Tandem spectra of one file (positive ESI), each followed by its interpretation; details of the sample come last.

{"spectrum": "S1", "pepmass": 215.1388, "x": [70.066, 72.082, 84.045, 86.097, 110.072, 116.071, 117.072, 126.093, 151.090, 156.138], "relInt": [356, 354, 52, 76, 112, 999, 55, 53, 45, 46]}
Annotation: [M+H]+ of C10H18N2O3; probably Valylproline, CC(C)C(N)C(=O)N1CCCC1C(=O)O or a near isomer. Confidence 0.74. Elutes at 56 s.
Assigned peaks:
- 72.082 = C4H10N+
- 84.045 = C4H6NO+
- 86.097 = C5H12N+
- 116.071 = C5H10NO2+ loss of C5H9NO
- 126.093 = C7H12NO+ loss of C3H7NO2
- 156.138 = C9H18NO+ loss of CHNO2
Candidates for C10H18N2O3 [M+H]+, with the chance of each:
- Valylproline, CC(C)C(N)C(=O)N1CCCC1C(=O)O (0.74)
- something else (0.26)

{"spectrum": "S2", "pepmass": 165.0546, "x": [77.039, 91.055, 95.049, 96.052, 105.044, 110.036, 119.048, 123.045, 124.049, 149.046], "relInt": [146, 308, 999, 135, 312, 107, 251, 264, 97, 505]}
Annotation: Ion formula probably C9H9O3+. Confidence 0.78. Elutes at 35 s.
Assigned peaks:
- 77.039 = C6H5+ loss of C3H4O3
- 91.055 = C7H7+ loss of C2H2O3
- 95.049 = C6H7O+ loss of C3H2O2
- 110.036 = C6H6O2+•
- 119.048 = C8H7O+ loss of CH2O2
- 123.045 = C7H7O2+ loss of C2H2O

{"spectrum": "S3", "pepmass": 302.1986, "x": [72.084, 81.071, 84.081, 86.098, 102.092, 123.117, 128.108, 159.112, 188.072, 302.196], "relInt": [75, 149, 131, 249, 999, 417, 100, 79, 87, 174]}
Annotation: Low-mass fragments fit 128.108 C7H14NO+, 123.117 C9H15+, 84.081 C5H10N+, 81.071 C6H9+. Tentative formulas, best first: C14H29N3O2P+ (55% of fragment height). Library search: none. Elutes at 94 s.

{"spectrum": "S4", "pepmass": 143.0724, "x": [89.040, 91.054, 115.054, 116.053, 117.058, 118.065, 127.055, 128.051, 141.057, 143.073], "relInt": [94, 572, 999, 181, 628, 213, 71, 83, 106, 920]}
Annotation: Low-mass fragments fit 127.055 C10H7+, 115.054 C9H7+, 91.054 C7H7+. Possible markers: 91.054 (benzyl or tropylium). No confident formula. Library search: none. Elutes at 94 s.

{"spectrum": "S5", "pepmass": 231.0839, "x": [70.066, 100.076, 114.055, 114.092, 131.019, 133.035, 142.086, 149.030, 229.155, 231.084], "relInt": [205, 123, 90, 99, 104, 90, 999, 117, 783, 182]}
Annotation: Low-mass fragments fit 114.055 C5H8NO2+, 70.066 C4H8N+. Possible markers: 70.066 (proline immonium). No confident formula. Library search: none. Elutes at 28 s.

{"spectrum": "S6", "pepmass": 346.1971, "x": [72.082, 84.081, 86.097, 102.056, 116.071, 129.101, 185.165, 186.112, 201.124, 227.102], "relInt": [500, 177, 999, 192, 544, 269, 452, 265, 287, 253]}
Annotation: C15H28N3O6+; most likely C15H27N3O6 as [M+H]+. No structure assigned. Confidence 0.72. Elutes at 68 s.
Assigned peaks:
- 84.081 = C5H10N+
- 86.097 = C5H12N+
- 116.071 = C5H10NO2+
- 185.165 = C10H21N2O+
- 186.112 = C9H16NO3+
- 201.124 = C9H17N2O3+
- 227.102 = C10H15N2O4+
Candidates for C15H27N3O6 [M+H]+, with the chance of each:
- Leu-Val-Asp, CC(C)CC(N)C(=O)NC(C(=O)NC(CC(=O)O)C(=O)O)C(C)C (0.16)
- Leu-Asp-Val, CC(C)CC(N)C(=O)NC(CC(=O)O)C(=O)NC(C(=O)O)C(C)C (0.12)
- Ile-Asp-Val, CCC(C)C(N)C(=O)NC(CC(=O)O)C(=O)NC(C(=O)O)C(C)C (0.07)
- Ile-Val-Asp, CCC(C)C(N)C(=O)NC(C(=O)NC(CC(=O)O)C(=O)O)C(C)C (0.07)
- Val-Leu-Asp, CC(C)CC(NC(=O)C(N)C(C)C)C(=O)NC(CC(=O)O)C(=O)O (0.07)
- something else (0.51)

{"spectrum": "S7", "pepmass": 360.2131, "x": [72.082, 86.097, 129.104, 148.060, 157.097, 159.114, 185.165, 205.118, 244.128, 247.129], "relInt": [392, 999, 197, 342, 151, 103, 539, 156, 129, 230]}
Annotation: Tentatively Leu-Val-Glu, CC(C)CC(N)C(=O)NC(C(=O)NC(CCC(=O)O)C(=O)O)C(C)C or a related isomer (C16H29N3O6, [M+H]+). Confidence 0.51. Elutes at 84 s.
Assigned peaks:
- 72.082 = C4H10N+
- 86.097 = C5H12N+
- 148.060 = C5H10NO4+
- 157.097 = C7H13N2O2+
- 159.114 = C7H15N2O2+
- 185.165 = C10H21N2O+
- 205.118 = C8H17N2O4+
- 244.128 = C10H18N3O4+
- 247.129 = C10H19N2O5+
Candidates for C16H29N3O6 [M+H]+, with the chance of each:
- Leu-Val-Glu, CC(C)CC(N)C(=O)NC(C(=O)NC(CCC(=O)O)C(=O)O)C(C)C (0.08)
- Ile-Val-Glu, CCC(C)C(N)C(=O)NC(C(=O)NC(CCC(=O)O)C(=O)O)C(C)C (0.06)
- something else (0.86)

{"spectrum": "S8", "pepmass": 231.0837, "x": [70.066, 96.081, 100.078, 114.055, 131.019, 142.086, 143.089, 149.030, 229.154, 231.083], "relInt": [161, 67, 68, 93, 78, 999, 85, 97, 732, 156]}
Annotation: Low-mass fragments fit 114.055 C5H8NO2+, 96.081 C6H10N+. No confident formula. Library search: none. Elutes at 25 s.

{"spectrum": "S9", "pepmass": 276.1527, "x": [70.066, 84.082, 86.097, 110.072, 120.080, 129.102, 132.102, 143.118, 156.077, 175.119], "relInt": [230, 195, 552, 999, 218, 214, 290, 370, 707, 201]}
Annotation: Low-mass fragments fit 86.097 C5H12N+. Possible markers: 86.097 (leucine or isoleucine immonium). No confident formula. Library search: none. Elutes at 72 s.

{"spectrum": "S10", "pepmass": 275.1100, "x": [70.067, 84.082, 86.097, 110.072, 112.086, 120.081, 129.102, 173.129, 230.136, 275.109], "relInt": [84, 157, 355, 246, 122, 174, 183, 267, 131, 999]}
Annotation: Low-mass fragments fit 120.081 C8H10N+. Possible markers: 120.081 (phenylalanine immonium). No confident formula. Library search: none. Elutes at 50 s.

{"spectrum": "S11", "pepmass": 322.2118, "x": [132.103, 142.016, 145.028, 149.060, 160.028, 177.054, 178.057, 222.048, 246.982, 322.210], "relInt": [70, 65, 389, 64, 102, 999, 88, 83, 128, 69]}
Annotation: Tentatively COc1cc(C=CC(=O)NCCCCNCCCN)ccc1O (C17H27N3O3, [M+H]+). Confidence 0.54. Elutes at 127 s.
Assigned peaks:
- 132.103 = C6H14NO2+
- 145.028 = C9H5O2+
- 149.060 = C9H9O2+
- 177.054 = C10H9O3+
- 322.210 = C17H28N3O3+ precursor
Candidates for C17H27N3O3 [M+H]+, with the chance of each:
- COc1cc(C=CC(=O)NCCCCNCCCN)ccc1O (0.54)
- COc1cc(C=CC(=O)NCCCNCCCCN)ccc1O (in silico) (0.05)
- something else (0.41)

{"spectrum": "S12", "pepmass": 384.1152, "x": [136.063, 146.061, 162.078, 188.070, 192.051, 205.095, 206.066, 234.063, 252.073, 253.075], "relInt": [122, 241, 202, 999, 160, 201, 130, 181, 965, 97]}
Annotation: Likely S-N6-succinyladenosine, O=C(O)CC(Nc1ncnc2c1ncn2C1OC(CO)C(O)C1O)C(=O)O (C14H17N5O8, [M+H]+). Confidence 0.78. Elutes at 103 s.
Assigned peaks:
- 136.063 = C7H8N2O+•
- 146.061 = C9H8NO+
- 162.078 = C7H8N5+
- 188.070 = C11H10NO2+
- 234.063 = C9H8N5O3+
- 252.073 = C9H10N5O4+
Candidates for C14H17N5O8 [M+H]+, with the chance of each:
- S-N6-succinyladenosine, O=C(O)CC(Nc1ncnc2c1ncn2C1OC(CO)C(O)C1O)C(=O)O (0.78)
- something else (0.22)

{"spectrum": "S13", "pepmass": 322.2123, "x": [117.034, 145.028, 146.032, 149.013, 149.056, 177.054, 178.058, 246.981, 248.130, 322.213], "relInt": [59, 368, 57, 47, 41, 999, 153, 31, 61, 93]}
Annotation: Tentatively COc1cc(C=CC(=O)NCCCCNCCCN)ccc1O (C17H27N3O3, [M+H]+). Confidence 0.57. Elutes at 131 s.
Assigned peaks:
- 117.034 = C8H5O+
- 145.028 = C9H5O2+
- 177.054 = C10H9O3+
- 248.130 = C14H18NO3+ loss of C3H10N2
- 322.213 = C17H28N3O3+ precursor
Candidates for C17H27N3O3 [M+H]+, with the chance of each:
- COc1cc(C=CC(=O)NCCCCNCCCN)ccc1O (0.57)
- COc1cc(C=CC(=O)NCCCNCCCCN)ccc1O (in silico) (0.05)
- something else (0.38)

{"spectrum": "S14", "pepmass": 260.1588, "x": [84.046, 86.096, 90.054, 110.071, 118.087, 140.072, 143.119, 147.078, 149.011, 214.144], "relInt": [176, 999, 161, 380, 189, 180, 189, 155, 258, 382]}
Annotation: Ion formula probably C11H22N3O4+. Confidence 0.54. Elutes at 68 s.
Assigned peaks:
- 86.096 = C5H12N+
- 90.054 = C3H8NO2+
- 110.071 = C5H8N3+
- 118.087 = C5H12NO2+
- 143.119 = C7H15N2O+
- 147.078 = C8H9N3+•

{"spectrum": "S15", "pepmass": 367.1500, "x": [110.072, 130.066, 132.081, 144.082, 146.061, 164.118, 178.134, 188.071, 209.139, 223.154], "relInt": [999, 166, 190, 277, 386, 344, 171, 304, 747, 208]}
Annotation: Low-mass fragments fit 132.081 C9H10N+, 130.066 C9H8N+. Possible markers: 130.066 (indole methylene). No confident formula. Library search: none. Elutes at 121 s.

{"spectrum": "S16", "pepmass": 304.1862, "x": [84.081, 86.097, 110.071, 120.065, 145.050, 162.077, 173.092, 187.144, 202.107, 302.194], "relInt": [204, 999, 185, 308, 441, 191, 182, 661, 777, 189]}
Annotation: Ion formula probably C13H26N3O5+. Confidence 0.55. Elutes at 60 s.
Assigned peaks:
- 84.081 = C5H10N+
- 86.097 = C5H12N+
- 110.071 = C5H8N3+
- 120.065 = C4H10NO3+
- 145.050 = C6H9O4+
- 162.077 = C6H12NO4+
- 173.092 = C7H13N2O3+
- 187.144 = C9H19N2O2+
- 202.107 = C9H16NO4+
Candidates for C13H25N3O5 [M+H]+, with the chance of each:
- Ala-Leu-Thr, CC(C)CC(NC(=O)C(C)N)C(=O)NC(C(=O)O)C(C)O (0.05)
- Ile-Ala-Thr, CCC(C)C(N)C(=O)NC(C)C(=O)NC(C(=O)O)C(C)O (0.03)
- Leu-Ala-Thr, CC(C)CC(N)C(=O)NC(C)C(=O)NC(C(=O)O)C(C)O (0.03)
- something else (0.89)

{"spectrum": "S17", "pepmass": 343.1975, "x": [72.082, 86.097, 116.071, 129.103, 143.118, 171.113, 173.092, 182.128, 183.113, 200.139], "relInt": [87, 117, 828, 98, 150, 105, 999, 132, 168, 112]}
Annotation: Ion formula probably C15H27N4O5+. Confidence 0.56. Elutes at 71 s.
Assigned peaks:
- 86.097 = C5H12N+
- 116.071 = C5H10NO2+
- 143.118 = C7H15N2O+
- 171.113 = C8H15N2O2+
- 173.092 = C7H13N2O3+
- 182.128 = C9H16N3O+
- 183.113 = C9H15N2O2+
- 200.139 = C9H18N3O2+

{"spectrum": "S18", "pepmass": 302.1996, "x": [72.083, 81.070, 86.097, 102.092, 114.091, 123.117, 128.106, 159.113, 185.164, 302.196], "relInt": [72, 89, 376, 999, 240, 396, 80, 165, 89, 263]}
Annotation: Low-mass fragments fit 123.117 C9H15+, 86.097 C5H12N+, 81.070 C6H9+. Possible markers: 86.097 (leucine or isoleucine immonium). Tentative formulas, best first: C14H29N3O2P+ (81% of fragment height). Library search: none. Elutes at 124 s.

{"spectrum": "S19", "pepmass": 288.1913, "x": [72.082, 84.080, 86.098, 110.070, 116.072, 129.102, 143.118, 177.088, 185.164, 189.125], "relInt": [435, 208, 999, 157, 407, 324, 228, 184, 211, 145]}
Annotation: C13H26N3O4+; most likely C13H25N3O4 as [M+H]+. No structure assigned. Confidence 0.80. Elutes at 81 s.
Assigned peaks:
- 84.080 = C5H10N+
- 86.098 = C5H12N+
- 110.070 = C5H8N3+
- 116.072 = C5H10NO2+
- 143.118 = C7H15N2O+
- 177.088 = C6H13N2O4+
- 185.164 = C10H21N2O+
- 189.125 = C11H15N3+•
Candidates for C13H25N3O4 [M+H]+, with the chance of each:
- Gly-Ile-Val, CCC(C)C(NC(=O)CN)C(=O)NC(C(=O)O)C(C)C (0.21)
- Val-Gly-Ile, CCC(C)C(NC(=O)CNC(=O)C(N)C(C)C)C(=O)O (0.06)
- Gly-Leu-Val, CC(C)CC(NC(=O)CN)C(=O)NC(C(=O)O)C(C)C (0.06)
- something else (0.67)

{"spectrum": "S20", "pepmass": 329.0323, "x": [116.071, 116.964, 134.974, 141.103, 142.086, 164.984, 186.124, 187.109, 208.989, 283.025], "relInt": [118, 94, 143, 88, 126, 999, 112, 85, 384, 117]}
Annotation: Likely inorganic or metal-containing ion. Confidence 0.80. Elutes at 106 s.

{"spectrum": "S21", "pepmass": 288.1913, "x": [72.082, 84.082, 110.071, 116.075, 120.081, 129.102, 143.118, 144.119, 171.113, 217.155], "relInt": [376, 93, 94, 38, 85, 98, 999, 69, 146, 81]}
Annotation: Tentatively Ala-Val-Val, CC(N)C(=O)NC(C(=O)NC(C(=O)O)C(C)C)C(C)C or a related isomer (C13H25N3O4, [M+H]+). Confidence 0.59. Elutes at 143 s.
Assigned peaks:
- 72.082 = C4H10N+
- 84.082 = C5H10N+
- 110.071 = C5H8N3+
- 120.081 = C8H10N+
- 143.118 = C7H15N2O+
- 171.113 = C8H15N2O2+
- 217.155 = C10H21N2O3+ loss of C3H5NO
Candidates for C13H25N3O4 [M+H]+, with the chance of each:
- Ala-Val-Val, CC(N)C(=O)NC(C(=O)NC(C(=O)O)C(C)C)C(C)C (0.59)
- something else (0.41)

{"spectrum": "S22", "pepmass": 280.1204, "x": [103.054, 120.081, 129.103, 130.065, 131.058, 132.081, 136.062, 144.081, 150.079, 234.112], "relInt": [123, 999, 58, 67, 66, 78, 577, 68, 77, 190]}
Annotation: Low-mass fragments fit 144.081 C10H10N+, 132.081 C9H10N+, 130.065 C9H8N+, 120.081 C8H10N+, 103.054 C8H7+. Possible markers: 120.081 (phenylalanine immonium). No confident formula. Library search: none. Elutes at 60 s.

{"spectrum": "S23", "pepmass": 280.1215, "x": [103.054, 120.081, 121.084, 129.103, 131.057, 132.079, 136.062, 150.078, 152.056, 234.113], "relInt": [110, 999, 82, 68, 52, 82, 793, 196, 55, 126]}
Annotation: Low-mass fragments fit 120.081 C8H10N+, 103.054 C8H7+. Possible markers: 120.081 (phenylalanine immonium). No confident formula. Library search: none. Elutes at 58 s.

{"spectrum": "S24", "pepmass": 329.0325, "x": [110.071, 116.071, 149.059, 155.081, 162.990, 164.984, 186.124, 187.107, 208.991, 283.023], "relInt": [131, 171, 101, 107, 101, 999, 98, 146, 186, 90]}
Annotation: Low-mass fragments fit 116.071 C5H10NO2+. No confident formula. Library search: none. Elutes at 103 s.

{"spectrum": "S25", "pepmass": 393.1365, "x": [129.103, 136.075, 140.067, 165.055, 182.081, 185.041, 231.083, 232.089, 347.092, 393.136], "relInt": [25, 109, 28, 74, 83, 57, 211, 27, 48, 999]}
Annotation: Mass differences fit C6H10O5 to 231.083. No confident formula. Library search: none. Elutes at 37 s.

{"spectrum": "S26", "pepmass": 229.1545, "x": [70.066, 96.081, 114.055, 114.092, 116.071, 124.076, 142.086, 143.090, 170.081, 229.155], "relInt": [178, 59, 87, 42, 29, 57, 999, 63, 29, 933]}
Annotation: Tentatively Tmap, CC(C(=O)N1CCCC1C(=O)[O-])[N+](C)(C)C (C11H21N2O3, [M]+). Confidence 0.68. Elutes at 42 s.
Assigned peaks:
- 96.081 = C6H10N+
- 114.055 = C5H8NO2+
- 114.092 = C6H12NO+
- 124.076 = C7H10NO+
- 142.086 = C7H12NO2+ loss of C4H9NO
- 229.155 = C11H21N2O3+ precursor
Candidates, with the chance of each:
- Tmap, CC(C(=O)N1CCCC1C(=O)[O-])[N+](C)(C)C as [M]+ (0.68)
- C[N+](C)(C)CCC(=O)N1CCCC1C(=O)O as [M]+ (in silico) (0.03)
- something else (0.29)

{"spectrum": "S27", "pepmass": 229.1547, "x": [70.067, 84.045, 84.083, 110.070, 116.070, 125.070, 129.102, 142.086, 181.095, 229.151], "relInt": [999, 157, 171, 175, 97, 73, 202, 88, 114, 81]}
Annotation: Ion formula probably C11H21N2O3+. The call may need more than this one scan. Elutes at 65 s.

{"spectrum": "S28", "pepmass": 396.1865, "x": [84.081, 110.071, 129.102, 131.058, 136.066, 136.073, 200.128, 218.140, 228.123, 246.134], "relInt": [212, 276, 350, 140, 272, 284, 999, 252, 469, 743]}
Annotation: C16H30NO10+; most likely C16H29NO10 as [M+H]+. No structure assigned. Confidence 0.74. Elutes at 46 s.
Assigned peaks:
- 84.081 = C5H10N+
- 200.128 = C10H18NO3+
- 218.140 = C10H20NO4+
- 228.123 = C11H18NO4+
- 246.134 = C11H20NO5+

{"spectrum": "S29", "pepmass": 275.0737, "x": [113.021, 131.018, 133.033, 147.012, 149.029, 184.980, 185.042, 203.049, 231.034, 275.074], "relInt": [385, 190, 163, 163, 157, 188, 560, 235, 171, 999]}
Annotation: Mass differences fit C6H10O5 to 113.021. No confident formula. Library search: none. Elutes at 28 s.

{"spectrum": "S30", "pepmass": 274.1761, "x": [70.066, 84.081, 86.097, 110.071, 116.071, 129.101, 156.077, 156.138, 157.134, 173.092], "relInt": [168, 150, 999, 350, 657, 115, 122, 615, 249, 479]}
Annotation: Ion formula probably C12H24N3O4+. Another ion of the same compound would help confirm this. Confidence 0.87. Elutes at 68 s.
Assigned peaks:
- 70.066 = C4H8N+
- 84.081 = C5H10N+
- 86.097 = C5H12N+
- 110.071 = C5H8N3+
- 116.071 = C5H10NO2+
- 156.077 = C6H10N3O2+
- 156.138 = C9H18NO+
- 157.134 = C8H17N2O+
- 173.092 = C7H13N2O3+

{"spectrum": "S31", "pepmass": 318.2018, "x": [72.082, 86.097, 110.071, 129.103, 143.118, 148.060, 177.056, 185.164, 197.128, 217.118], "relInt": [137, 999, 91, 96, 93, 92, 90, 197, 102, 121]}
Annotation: Low-mass fragments fit 86.097 C5H12N+, 72.082 C4H10N+. Possible markers: 86.097 (leucine or isoleucine immonium). Tentative formulas, best first: C14H28N3O5+ (88% of fragment height). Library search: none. Elutes at 57 s.

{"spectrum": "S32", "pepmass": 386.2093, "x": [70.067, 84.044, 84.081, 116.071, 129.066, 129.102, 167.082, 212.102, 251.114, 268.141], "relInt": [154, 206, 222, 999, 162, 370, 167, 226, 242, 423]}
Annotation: Low-mass fragments fit 116.071 C5H10NO2+, 84.081 C5H10N+, 84.044 C4H6NO+. Possible markers: 84.081 (lysine or pipecolate immonium), 84.044 (glutamate or glutamine fragment). No confident formula. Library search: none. Elutes at 143 s.

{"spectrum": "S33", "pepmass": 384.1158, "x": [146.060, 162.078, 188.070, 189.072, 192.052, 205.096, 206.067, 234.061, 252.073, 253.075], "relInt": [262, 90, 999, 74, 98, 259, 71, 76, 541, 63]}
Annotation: [M+H]+ of C14H17N5O8; probably S-N6-succinyladenosine, O=C(O)CC(Nc1ncnc2c1ncn2C1OC(CO)C(O)C1O)C(=O)O or a near isomer. Confidence 0.76. Elutes at 101 s.
Assigned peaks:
- 146.060 = C9H8NO+
- 162.078 = C7H8N5+
- 188.070 = C11H10NO2+
- 205.096 = C11H13N2O2+
- 252.073 = C9H10N5O4+
Candidates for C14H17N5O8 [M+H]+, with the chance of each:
- S-N6-succinyladenosine, O=C(O)CC(Nc1ncnc2c1ncn2C1OC(CO)C(O)C1O)C(=O)O (0.47)
- something else (0.53)

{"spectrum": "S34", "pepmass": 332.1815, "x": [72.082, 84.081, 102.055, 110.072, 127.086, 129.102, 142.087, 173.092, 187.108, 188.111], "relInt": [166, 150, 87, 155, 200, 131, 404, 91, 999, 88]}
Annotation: Tentatively Asp-Val-Val, CC(C)C(NC(=O)C(NC(=O)C(N)CC(=O)O)C(C)C)C(=O)O or a related isomer (C14H25N3O6, [M+H]+). Confidence 0.59. Elutes at 145 s.
Assigned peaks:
- 72.082 = C4H10N+
- 84.081 = C5H10N+
- 102.055 = C4H8NO2+
- 110.072 = C5H8N3+
- 127.086 = C6H11N2O+
- 142.087 = C7H12NO2+
- 173.092 = C7H13N2O3+
- 187.108 = C8H15N2O3+
Candidates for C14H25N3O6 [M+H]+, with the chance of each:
- Asp-Val-Val, CC(C)C(NC(=O)C(NC(=O)C(N)CC(=O)O)C(C)C)C(=O)O (0.59)
- Val-Asp-Val, CC(C)C(N)C(=O)NC(CC(=O)O)C(=O)NC(C(=O)O)C(C)C (0.03)
- something else (0.38)

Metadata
Source given for the study: food metagenome
Acquired on: maXis
Preparation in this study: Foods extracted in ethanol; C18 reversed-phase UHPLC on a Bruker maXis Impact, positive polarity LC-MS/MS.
Run details: material: food; dose: 1x dilution; method: C18 RP-UHPLC, positive mode, maXis Impact; extract: ethanol
Title: FOOD Project - Plate 1
Accession: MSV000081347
